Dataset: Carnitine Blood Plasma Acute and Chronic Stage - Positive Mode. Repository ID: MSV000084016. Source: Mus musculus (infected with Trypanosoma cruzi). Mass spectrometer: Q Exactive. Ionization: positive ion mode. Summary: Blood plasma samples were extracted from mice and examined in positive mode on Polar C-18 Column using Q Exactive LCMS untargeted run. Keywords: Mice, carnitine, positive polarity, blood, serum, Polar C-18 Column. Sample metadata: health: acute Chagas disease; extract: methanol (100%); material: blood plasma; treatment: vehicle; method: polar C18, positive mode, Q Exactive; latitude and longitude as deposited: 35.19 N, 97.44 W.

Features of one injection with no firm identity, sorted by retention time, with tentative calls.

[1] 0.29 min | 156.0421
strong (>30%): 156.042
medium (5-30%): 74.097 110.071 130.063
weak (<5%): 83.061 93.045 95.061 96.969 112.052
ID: Unassigned.

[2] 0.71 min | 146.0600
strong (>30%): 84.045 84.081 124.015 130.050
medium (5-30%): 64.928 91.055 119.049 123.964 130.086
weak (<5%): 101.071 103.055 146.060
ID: Composition C9H8NO+; not identified further. May be an in-source fragment. Much of the strong signal is not assigned to this ion.

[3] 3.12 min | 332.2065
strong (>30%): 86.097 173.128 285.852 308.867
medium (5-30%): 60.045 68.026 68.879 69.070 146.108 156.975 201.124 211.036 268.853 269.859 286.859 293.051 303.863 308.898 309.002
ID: Low-mass fragments fit 86.097 C5H12N+, 69.070 C5H9+, 60.045 C2H6NO+. Often a marker: 86.097 (leucine or isoleucine immonium); isomers are possible.

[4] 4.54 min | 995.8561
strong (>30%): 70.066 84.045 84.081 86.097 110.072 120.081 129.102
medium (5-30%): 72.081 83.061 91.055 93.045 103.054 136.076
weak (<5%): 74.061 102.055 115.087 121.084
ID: Low-mass fragments fit 120.081 C8H10N+, 84.081 C5H10N+, 70.066 C4H8N+. Often a marker: 120.081 (phenylalanine immonium), 84.081 (lysine or pipecolate immonium), 70.066 (proline immonium); isomers are possible.

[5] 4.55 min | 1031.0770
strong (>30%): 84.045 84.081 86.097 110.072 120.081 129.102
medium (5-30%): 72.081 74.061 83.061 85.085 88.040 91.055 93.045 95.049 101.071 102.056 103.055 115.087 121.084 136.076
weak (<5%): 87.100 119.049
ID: Low-mass fragments fit 120.081 C8H10N+, 86.097 C5H12N+, 84.081 C5H10N+. Often a marker: 120.081 (phenylalanine immonium), 86.097 (leucine or isoleucine immonium), 84.081 (lysine or pipecolate immonium); isomers are possible.

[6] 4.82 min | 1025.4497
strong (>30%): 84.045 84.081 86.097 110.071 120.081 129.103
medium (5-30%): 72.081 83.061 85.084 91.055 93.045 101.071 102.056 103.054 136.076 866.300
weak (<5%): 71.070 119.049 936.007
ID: Low-mass fragments fit 120.081 C8H10N+, 86.097 C5H12N+, 84.081 C5H10N+. Often a marker: 120.081 (phenylalanine immonium), 86.097 (leucine or isoleucine immonium), 84.081 (lysine or pipecolate immonium); isomers are possible.

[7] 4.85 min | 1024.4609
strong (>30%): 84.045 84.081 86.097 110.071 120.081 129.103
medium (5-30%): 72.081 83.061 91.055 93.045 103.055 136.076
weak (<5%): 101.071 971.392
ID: Low-mass fragments fit 120.081 C8H10N+, 84.081 C5H10N+, 84.045 C4H6NO+. Often a marker: 120.081 (phenylalanine immonium), 84.081 (lysine or pipecolate immonium), 84.045 (glutamate or glutamine fragment); isomers are possible.

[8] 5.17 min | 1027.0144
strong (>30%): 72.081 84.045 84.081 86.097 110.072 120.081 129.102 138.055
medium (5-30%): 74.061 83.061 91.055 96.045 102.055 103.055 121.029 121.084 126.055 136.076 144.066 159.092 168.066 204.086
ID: Low-mass fragments fit 120.081 C8H10N+, 84.081 C5H10N+, 84.045 C4H6NO+. Often a marker: 120.081 (phenylalanine immonium), 84.081 (lysine or pipecolate immonium), 84.045 (glutamate or glutamine fragment); isomers are possible.

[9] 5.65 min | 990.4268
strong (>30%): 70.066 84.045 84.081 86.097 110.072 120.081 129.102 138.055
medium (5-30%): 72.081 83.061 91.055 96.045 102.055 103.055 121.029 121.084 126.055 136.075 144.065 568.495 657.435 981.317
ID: Low-mass fragments fit 120.081 C8H10N+, 84.081 C5H10N+, 70.066 C4H8N+. Often a marker: 120.081 (phenylalanine immonium), 84.081 (lysine or pipecolate immonium), 70.066 (proline immonium); isomers are possible.

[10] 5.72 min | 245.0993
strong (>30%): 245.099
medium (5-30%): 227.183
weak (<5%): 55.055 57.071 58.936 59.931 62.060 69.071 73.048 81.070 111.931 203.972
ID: Ion formula probably C9H18NaO6+. This ion alone may not settle the call.

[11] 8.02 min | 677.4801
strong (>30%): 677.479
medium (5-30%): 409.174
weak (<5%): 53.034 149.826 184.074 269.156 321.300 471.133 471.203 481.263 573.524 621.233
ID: Composition C34H70NaO11+; not identified further. This ion alone may not settle the call.

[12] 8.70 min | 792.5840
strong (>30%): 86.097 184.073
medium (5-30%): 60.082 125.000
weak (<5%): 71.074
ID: Low-mass fragments fit 86.097 C5H12N+, 60.082 C3H10N+.
